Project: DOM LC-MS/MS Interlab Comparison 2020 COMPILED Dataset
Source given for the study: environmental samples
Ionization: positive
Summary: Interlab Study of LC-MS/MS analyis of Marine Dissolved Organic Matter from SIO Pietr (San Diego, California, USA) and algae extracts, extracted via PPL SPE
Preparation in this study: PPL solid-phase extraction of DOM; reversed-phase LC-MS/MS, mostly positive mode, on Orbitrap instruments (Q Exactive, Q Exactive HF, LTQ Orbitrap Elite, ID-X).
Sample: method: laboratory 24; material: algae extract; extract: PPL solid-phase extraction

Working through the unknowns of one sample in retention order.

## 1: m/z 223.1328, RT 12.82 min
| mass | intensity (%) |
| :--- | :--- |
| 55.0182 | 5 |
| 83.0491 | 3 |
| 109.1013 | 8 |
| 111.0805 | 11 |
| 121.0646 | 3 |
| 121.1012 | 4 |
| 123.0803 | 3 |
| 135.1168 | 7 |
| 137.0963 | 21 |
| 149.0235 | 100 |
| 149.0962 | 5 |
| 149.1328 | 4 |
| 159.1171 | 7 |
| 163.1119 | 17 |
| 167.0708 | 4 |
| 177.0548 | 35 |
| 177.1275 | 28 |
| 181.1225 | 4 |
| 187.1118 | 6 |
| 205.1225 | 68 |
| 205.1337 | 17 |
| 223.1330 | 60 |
C13H19O3+; most likely C13H18O3 as [M+H]+. No structure assigned.

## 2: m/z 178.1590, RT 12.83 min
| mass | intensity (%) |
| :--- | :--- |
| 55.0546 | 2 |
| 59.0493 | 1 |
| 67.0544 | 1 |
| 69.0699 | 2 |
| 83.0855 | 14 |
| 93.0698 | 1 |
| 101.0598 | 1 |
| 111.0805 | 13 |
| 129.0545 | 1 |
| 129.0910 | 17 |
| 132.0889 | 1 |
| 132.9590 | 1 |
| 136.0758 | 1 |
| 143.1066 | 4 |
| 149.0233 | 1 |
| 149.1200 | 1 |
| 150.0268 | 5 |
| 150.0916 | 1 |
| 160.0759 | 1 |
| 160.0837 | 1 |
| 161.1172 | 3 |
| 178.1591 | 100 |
Small ions: 83.0855 C6H11+, 69.0699 C5H9+, 55.0546 C4H7+.

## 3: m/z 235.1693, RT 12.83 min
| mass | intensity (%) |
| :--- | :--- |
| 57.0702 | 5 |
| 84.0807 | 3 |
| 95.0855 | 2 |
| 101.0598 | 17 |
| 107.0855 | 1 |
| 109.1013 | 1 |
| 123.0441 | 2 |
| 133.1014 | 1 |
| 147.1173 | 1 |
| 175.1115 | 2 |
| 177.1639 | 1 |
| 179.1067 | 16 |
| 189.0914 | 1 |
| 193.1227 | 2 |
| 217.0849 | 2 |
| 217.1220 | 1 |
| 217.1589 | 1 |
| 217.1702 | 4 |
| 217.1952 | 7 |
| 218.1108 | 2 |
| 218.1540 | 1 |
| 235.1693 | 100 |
Losses from the precursor: C4H8 to 179.1067. Small ions: 147.1173 C11H15+, 133.1014 C10H13+, 123.0441 C7H7O2+, 109.1013 C8H13+, 107.0855 C8H11+, 101.0598 C5H9O2+, 95.0855 C7H11+, 84.0807 C5H10N+, 57.0702 C4H9+.

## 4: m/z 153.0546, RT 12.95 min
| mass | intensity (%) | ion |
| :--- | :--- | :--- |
| 65.0387 | 10 | C5H5+ (C3H4O3 lost) |
| 69.0700 | 8 | C5H9+ (C3O3 lost) |
| 79.0542 | 8 | C6H7+ (C2H2O3 lost) |
| 81.0699 | 8 | C6H9+ (C2O3 lost) |
| 83.0492 | 8 | C5H7O+ (C3H2O2 lost) |
| 93.0336 | 11 | C6H5O+ (C2H4O2 lost) |
| 93.0699 | 24 |  |
| 95.0491 | 9 | C6H7O+ (C2H2O2 lost) |
| 95.0855 | 15 |  |
| 97.0285 | 12 | C5H5O2+ (C3H4O lost) |
| 97.0648 | 22 | C6H9O+ (C2O2 lost) |
| 107.0855 | 35 |  |
| 109.1012 | 27 |  |
| 111.0441 | 100 | C6H7O2+ (C2H2O lost) |
| 111.0804 | 16 |  |
| 121.0284 | 10 | C7H5O2+ (CH4O lost) |
| 125.0025 | 6 |  |
| 125.0598 | 86 | C7H9O2+ (CO lost) |
| 125.0961 | 16 |  |
| 135.0804 | 21 |  |
| 135.1168 | 30 |  |
| 153.0546 | 80 | C8H9O3+ (precursor) |
C8H9O3+; most likely C8H8O3 as [M+H]+. No structure assigned. Estimated probability 0.75.

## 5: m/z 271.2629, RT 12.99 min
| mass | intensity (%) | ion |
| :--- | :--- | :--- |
| 57.0702 | 14 | C4H9+ |
| 69.0701 | 10 | C5H9+ |
| 71.0855 | 14 | C5H11+ |
| 81.0698 | 8 | C6H9+ (C11H26O2 lost) |
| 83.0855 | 12 | C6H11+ (C11H24O2 lost) |
| 85.1011 | 12 | C6H13+ (C11H22O2 lost) |
| 89.0597 | 8 |  |
| 95.0856 | 13 | C7H11+ (C10H24O2 lost) |
| 97.0649 | 9 | C6H9O+ (C11H26O lost) |
| 103.0754 | 9 | C5H11O2+ (C12H24 lost) |
| 107.0853 | 8 | C8H11+ (C9H24O2 lost) |
| 109.1010 | 14 | C8H13+ (C9H22O2 lost) |
| 121.1011 | 8 |  |
| 154.1594 | 28 |  |
| 189.1273 | 8 |  |
| 193.1223 | 8 |  |
| 200.1645 | 85 |  |
| 221.0811 | 7 |  |
| 229.2164 | 36 | C14H29O2+ (C3H6 lost) |
| 235.1328 | 11 |  |
| 253.1437 | 13 |  |
| 271.2631 | 100 | C17H35O2+ (precursor) |
C17H35O2+; most likely C17H34O2 as [M+H]+. No structure assigned. Estimated probability 0.91.

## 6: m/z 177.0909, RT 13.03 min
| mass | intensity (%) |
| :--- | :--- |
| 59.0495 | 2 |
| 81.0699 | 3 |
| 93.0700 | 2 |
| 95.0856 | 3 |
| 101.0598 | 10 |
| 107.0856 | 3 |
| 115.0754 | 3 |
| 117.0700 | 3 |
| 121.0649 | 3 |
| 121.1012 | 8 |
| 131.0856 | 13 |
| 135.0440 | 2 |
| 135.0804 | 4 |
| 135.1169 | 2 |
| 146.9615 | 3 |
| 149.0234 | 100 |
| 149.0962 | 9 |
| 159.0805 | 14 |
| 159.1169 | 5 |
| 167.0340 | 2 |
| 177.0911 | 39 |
The ion is C11H13O2+. Much of the strong signal is not assigned to this ion.

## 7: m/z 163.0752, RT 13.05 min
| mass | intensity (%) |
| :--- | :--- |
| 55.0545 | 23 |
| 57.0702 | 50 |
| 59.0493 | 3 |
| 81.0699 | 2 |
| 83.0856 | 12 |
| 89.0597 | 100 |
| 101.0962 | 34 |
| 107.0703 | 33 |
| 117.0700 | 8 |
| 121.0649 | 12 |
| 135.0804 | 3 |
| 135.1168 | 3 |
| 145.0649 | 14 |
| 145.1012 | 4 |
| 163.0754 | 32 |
The ion is C10H11O2+.

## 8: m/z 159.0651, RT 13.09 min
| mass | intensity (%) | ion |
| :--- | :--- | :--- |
| 57.0338 | 48 | C3H5O+ (C4H6O3 lost) |
| 57.0702 | 16 | C4H9+ (C3H2O4 lost) |
| 69.0700 | 14 | C5H9+ (C2H2O4 lost) |
| 71.0492 | 20 | C4H7O+ (C3H4O3 lost) |
| 81.0699 | 59 | C6H9+ (CH2O4 lost) |
| 85.0648 | 23 | C5H9O+ (C2H2O3 lost) |
| 89.0597 | 29 | C4H9O2+ (C3H2O2 lost) |
| 95.0855 | 81 |  |
| 97.0648 | 12 | C6H9O+ (CH2O3 lost) |
| 99.0441 | 24 | C5H7O2+ (C2H4O2 lost) |
| 99.0804 | 47 |  |
| 103.0754 | 20 | C5H11O2+ (C2O2 lost) |
| 113.0961 | 34 |  |
| 117.0546 | 20 | C5H9O3+ (C2H2O lost) |
| 117.0698 | 12 |  |
| 123.0805 | 21 |  |
| 123.1168 | 29 |  |
| 127.0754 | 27 |  |
| 131.0856 | 22 |  |
| 141.0910 | 40 |  |
| 146.9617 | 12 |  |
| 159.0652 | 100 | C7H11O4+ (precursor) |
C7H11O4+; most likely C7H10O4 as [M+H]+. No structure assigned. Estimated probability 0.84.

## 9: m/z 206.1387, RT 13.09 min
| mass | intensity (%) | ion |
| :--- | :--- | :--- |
| 83.0855 | 3 |  |
| 87.0441 | 8 | C4H7O2+ (piece *CCCC(=O)O) |
| 88.0475 | 5 |  |
| 97.1013 | 12 | C7H13+ (C2H7NO4 lost) |
| 107.0855 | 3 |  |
| 125.0961 | 27 | C8H13O+ (CH7NO3 lost) |
| 135.0804 | 3 |  |
| 143.1067 | 3 |  |
| 153.0911 | 3 |  |
| 171.1016 | 8 | C9H15O3+ (H2O + NH3 lost) |
| 189.1122 | 100 | C9H17O4+ (NH3 lost) |
Likely Azelaic acid, O=C(O)CCCCCCCC(=O)O (C9H16O4, [M+NH4]+). Likely class: Fatty Acyls. Estimated probability 0.90.
Candidates for C9H16O4 [M+NH4]+, with the chance of each: Azelaic acid, O=C(O)CCCCCCCC(=O)O (0.90); none of these (0.10)

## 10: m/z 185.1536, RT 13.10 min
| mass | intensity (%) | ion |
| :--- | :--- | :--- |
| 55.0545 | 24 | C4H7+ (C7H14O2 lost) |
| 69.0700 | 67 | C5H9+ (C6H12O2 lost) |
| 81.0699 | 20 | C6H9+ (C5H12O2 lost) |
| 83.0855 | 65 | C6H11+ (C5H10O2 lost) |
| 85.0648 | 20 | C5H9O+ (C6H12O lost) |
| 93.0700 | 30 | C7H9+ (C4H12O2 lost) |
| 95.0855 | 28 | C7H11+ (C4H10O2 lost) |
| 97.0649 | 28 | C6H9O+ (C5H12O lost) |
| 97.1012 | 44 | C7H13+ (C4H8O2 lost) |
| 107.0856 | 100 | C8H11+ (C3H10O2 lost) |
| 109.0647 | 21 |  |
| 109.1012 | 28 | C8H13+ (C3H8O2 lost) |
| 111.0804 | 97 | C7H11O+ (C4H10O lost) |
| 121.1012 | 72 |  |
| 125.0598 | 20 |  |
| 125.0961 | 40 | C8H13O+ (C3H8O lost) |
| 139.1118 | 70 | C9H15O+ (C2H6O lost) |
| 149.0961 | 40 |  |
| 149.1326 | 42 | C11H17+ (2 H2O lost) |
| 167.1066 | 84 |  |
| 167.1430 | 45 | C11H19O+ (H2O lost) |
| 185.1537 | 43 | C11H21O2+ (precursor) |
Tentatively delta-Undecalactone, CCCCCCC1CCCC(=O)O1 or a related isomer (C11H20O2, [M+H]+). Estimated probability 0.61.
Candidates for C11H20O2 [M+H]+, with the chance of each: delta-Undecalactone, CCCCCCC1CCCC(=O)O1 (0.19); CCCCCCC1(C)CCC(=O)O1 (0.04); none of these (0.77)

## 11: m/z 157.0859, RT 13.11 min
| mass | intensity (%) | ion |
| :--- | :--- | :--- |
| 55.0545 | 22 | C4H7+ (C4H6O3 lost) |
| 57.0702 | 8 | C4H9+ (C4H4O3 lost) |
| 67.0544 | 7 | C5H7+ (C3H6O3 lost) |
| 69.0700 | 100 | C5H9+ (C3H4O3 lost) |
| 71.0492 | 6 | C4H7O+ (C4H6O2 lost) |
| 79.0543 | 12 | C6H7+ (C2H6O3 lost) |
| 81.0699 | 27 | C6H9+ (C2H4O3 lost) |
| 83.0492 | 11 | C5H7O+ (C3H6O2 lost) |
| 83.0856 | 20 | C6H11+ (C2H2O3 lost) |
| 93.0700 | 33 | C7H9+ (CH2O2 + H2O lost) |
| 95.0856 | 26 | C7H11+ (CH2O3 lost) |
| 97.0649 | 47 | C6H9O+ (C2H4O2 lost) |
| 97.1013 | 45 |  |
| 99.0805 | 5 | C6H11O+ (C2H2O2 lost) |
| 101.0598 | 5 | C5H9O2+ (C3H4O lost) |
| 111.0805 | 32 | C7H11O+ (CH2O2 lost) |
| 111.1169 | 31 |  |
| 121.1012 | 44 |  |
| 129.0910 | 19 | C7H13O2+ (CO lost) |
| 139.0755 | 40 | C8H11O2+ (H2O lost) |
| 139.1118 | 67 |  |
| 157.0860 | 12 | C8H13O3+ (precursor) |
C8H13O3+; most likely C8H12O3 as [M+H]+. No structure assigned. Estimated probability 0.76.

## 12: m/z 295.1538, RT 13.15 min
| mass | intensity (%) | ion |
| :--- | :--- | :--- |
| 59.0495 | 26 | C3H7O+ |
| 103.0754 | 100 | C5H11O2+ (C11H12O3 lost) |
| 107.0856 | 17 | C8H11+ (C8H12O5 lost) |
| 109.0649 | 18 | C7H9O+ (C9H14O4 lost) |
| 131.0858 | 20 | C10H11+ (C6H12O5 lost) |
| 145.1014 | 17 | C11H13+ (C5H10O5 lost) |
| 147.0807 | 22 | C10H11O+ (C6H12O4 lost) |
| 149.0962 | 45 | C10H13O+ (C6H10O4 lost) |
| 161.0963 | 31 | C11H13O+ (C5H10O4 lost) |
| 161.1175 | 17 | C8H17O3+ (C8H6O2 lost) |
| 173.0962 | 19 | C12H13O+ (C4H10O4 lost) |
| 175.0755 | 14 | C11H11O2+ (C5H12O3 lost) |
| 191.1071 | 30 | C12H15O2+ (C4H8O3 lost) |
| 203.1069 | 15 | C13H15O2+ (C3H8O3 lost) |
| 215.1068 | 19 | C14H15O2+ (C2H8O3 lost) |
| 217.1229 | 15 | C14H17O2+ (C2H6O3 lost) |
| 237.1124 | 18 | C13H17O4+ (C3H6O lost) |
| 254.0358 | 17 |  |
| 259.1332 | 20 | C16H19O3+ (2 H2O lost) |
| 272.0464 | 44 |  |
| 277.1432 | 33 | C16H21O4+ (H2O lost) |
| 295.1535 | 63 | C16H23O5+ (precursor) |
C16H23O5+; most likely C16H22O5 as [M+H]+. No structure assigned. Estimated probability 0.75.

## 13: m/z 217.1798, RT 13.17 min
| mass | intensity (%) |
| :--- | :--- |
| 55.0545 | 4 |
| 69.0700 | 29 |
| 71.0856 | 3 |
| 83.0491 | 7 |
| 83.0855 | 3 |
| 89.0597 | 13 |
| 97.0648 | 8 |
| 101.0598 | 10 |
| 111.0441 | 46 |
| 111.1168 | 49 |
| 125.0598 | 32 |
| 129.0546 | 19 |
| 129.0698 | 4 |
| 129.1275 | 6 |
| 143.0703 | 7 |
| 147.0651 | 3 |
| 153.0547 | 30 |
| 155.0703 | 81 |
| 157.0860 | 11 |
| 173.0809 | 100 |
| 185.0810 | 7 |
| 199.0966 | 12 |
C12H25O3+; most likely C12H24O3 as [M+H]+. No structure assigned. Much of the strong signal is not assigned to this ion.

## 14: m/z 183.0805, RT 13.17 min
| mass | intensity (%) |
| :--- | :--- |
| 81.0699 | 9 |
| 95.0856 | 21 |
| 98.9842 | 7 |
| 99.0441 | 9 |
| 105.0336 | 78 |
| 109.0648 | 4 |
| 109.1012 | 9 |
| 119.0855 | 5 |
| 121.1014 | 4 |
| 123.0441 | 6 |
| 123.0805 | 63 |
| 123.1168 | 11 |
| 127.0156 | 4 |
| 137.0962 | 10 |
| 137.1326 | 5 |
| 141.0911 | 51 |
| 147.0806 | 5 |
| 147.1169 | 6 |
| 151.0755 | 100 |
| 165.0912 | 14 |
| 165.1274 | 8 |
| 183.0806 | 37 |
Ion formula probably C13H11O+.

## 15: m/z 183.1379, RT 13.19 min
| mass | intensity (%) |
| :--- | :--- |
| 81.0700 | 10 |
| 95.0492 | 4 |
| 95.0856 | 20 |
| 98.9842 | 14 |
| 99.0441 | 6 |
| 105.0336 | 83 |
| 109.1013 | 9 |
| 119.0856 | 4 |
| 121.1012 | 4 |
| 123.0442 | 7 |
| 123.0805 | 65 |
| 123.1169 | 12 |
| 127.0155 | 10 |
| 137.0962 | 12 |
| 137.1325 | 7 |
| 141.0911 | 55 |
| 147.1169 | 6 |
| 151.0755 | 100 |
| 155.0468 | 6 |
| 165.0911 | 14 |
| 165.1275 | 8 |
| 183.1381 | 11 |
C11H19O2+; most likely C11H18O2 as [M+H]+. No structure assigned.

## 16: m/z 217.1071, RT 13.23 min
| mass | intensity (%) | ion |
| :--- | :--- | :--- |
| 55.0546 | 4 | C4H7+ (C6H10O5 lost) |
| 69.0700 | 28 | C5H9+ (C5H8O5 lost) |
| 71.0856 | 4 |  |
| 83.0492 | 7 | C5H7O+ (C5H10O4 lost) |
| 89.0598 | 14 | C4H9O2+ (C6H8O3 lost) |
| 97.0649 | 15 | C6H9O+ (C4H8O4 lost) |
| 101.0597 | 7 | C5H9O2+ (C5H8O3 lost) |
| 109.1012 | 4 | C8H13+ (C2H4O5 lost) |
| 111.0441 | 47 | C6H7O2+ (C4H10O3 lost) |
| 111.1169 | 47 | C8H15+ (C2H2O5 lost) |
| 125.0598 | 68 | C7H9O2+ (C3H8O3 lost) |
| 129.0547 | 18 | C6H9O3+ (C4H8O2 lost) |
| 129.1274 | 6 | C8H17O+ (C2O4 lost) |
| 143.0702 | 7 | C7H11O3+ (C3H6O2 lost) |
| 153.0547 | 74 | C8H9O3+ (C2H8O2 lost) |
| 155.0703 | 81 | C8H11O3+ (C2H6O2 lost) |
| 157.0860 | 29 | C8H13O3+ (C2H4O2 lost) |
| 171.0652 | 5 | C8H11O4+ (C2H6O lost) |
| 173.0810 | 96 | C8H13O4+ (C2H4O lost) |
| 185.0809 | 15 | C9H13O4+ (CH4O lost) |
| 199.0970 | 11 | C10H15O4+ (H2O lost) |
| 217.1072 | 100 | C10H17O5+ (precursor) |
C10H17O5+; most likely C10H16O5 as [M+H]+. No structure assigned. Estimated probability 0.72.

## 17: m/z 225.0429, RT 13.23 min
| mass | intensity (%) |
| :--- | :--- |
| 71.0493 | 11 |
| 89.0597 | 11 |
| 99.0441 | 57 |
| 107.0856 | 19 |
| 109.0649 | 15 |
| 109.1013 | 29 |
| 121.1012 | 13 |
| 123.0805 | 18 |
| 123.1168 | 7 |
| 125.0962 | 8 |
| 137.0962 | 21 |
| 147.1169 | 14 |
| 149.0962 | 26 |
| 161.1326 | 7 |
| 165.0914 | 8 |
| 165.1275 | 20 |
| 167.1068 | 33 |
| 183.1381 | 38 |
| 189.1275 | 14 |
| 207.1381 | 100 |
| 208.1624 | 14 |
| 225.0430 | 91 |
Small ions: 109.0649 C7H9O+, 99.0441 C5H7O2+, 89.0597 C4H9O2+, 71.0493 C4H7O+.

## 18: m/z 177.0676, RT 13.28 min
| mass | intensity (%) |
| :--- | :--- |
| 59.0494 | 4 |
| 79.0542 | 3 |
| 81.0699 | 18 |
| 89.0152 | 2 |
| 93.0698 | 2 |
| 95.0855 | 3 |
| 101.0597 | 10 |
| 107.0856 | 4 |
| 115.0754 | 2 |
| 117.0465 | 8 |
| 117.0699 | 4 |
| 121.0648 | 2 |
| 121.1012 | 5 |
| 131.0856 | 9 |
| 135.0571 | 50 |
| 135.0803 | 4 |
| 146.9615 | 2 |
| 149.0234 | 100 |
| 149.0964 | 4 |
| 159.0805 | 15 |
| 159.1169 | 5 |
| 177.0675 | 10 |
Losses from the precursor: C2H2O to 135.0571. Small ions: 101.0597 C5H9O2+, 81.0699 C6H9+.

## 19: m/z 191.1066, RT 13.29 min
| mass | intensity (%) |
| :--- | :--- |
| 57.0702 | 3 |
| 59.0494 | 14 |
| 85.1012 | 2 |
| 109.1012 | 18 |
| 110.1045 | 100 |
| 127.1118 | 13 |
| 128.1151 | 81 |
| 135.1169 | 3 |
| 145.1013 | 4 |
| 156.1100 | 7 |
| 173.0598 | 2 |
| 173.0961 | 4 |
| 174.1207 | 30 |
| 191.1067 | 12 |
The ion is C12H15O2+. Another ion of the same compound would help confirm this. Much of the strong signal is not assigned to this ion.

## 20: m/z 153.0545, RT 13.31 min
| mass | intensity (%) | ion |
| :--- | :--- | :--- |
| 65.0387 | 9 | C5H5+ (C3H4O3 lost) |
| 67.0543 | 6 | C5H7+ (C3H2O3 lost) |
| 69.0700 | 9 | C5H9+ (C3O3 lost) |
| 79.0543 | 9 | C6H7+ (C2H2O3 lost) |
| 81.0699 | 8 | C6H9+ (C2O3 lost) |
| 83.0492 | 8 | C5H7O+ (C3H2O2 lost) |
| 93.0336 | 12 | C6H5O+ (C2H4O2 lost) |
| 93.0700 | 25 |  |
| 95.0492 | 10 | C6H7O+ (C2H2O2 lost) |
| 95.0855 | 15 |  |
| 97.0285 | 12 | C5H5O2+ (C3H4O lost) |
| 97.0649 | 21 | C6H9O+ (C2O2 lost) |
| 107.0855 | 34 |  |
| 109.1012 | 30 |  |
| 111.0441 | 100 | C6H7O2+ (C2H2O lost) |
| 111.0804 | 16 |  |
| 121.0284 | 12 | C7H5O2+ (CH4O lost) |
| 125.0598 | 91 | C7H9O2+ (CO lost) |
| 125.0962 | 17 |  |
| 135.0805 | 21 |  |
| 135.1169 | 31 |  |
| 153.0547 | 79 | C8H9O3+ (precursor) |
C8H9O3+; most likely C8H8O3 as [M+H]+. No structure assigned. Estimated probability 0.75.

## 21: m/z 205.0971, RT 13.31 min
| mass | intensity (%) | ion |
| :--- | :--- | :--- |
| 87.0441 | 100 | C4H7O2+ (C7H6N2 lost) |
| 105.0336 | 4 |  |
| 145.1013 | 3 |  |
| 149.0235 | 14 |  |
| 205.0973 | 35 | C11H13N2O2+ (precursor) |
C11H13N2O2+; most likely C11H12N2O2 as [M+H]+. No structure assigned. Estimated probability 0.86.

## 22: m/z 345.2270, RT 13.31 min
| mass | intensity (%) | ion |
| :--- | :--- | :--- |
| 58.0655 | 3 |  |
| 97.0650 | 4 | C6H9O+ |
| 109.1013 | 100 | C8H13+ |
| 123.0806 | 6 | C8H11O+ |
| 125.0963 | 5 | C8H13O+ |
| 127.1118 | 81 | C8H15O+ |
| 149.0002 | 5 |  |
| 155.1071 | 11 | C9H15O2+ (C9H18O4 lost) |
| 173.1174 | 76 | C9H17O3+ (C9H16O3 lost) |
| 233.2788 | 4 |  |
| 257.1269 | 4 |  |
| 291.1953 | 6 | C18H27O3+ (3 H2O lost) |
| 327.1334 | 5 |  |
Ion formula probably C18H33O6+. Estimated probability 0.80.
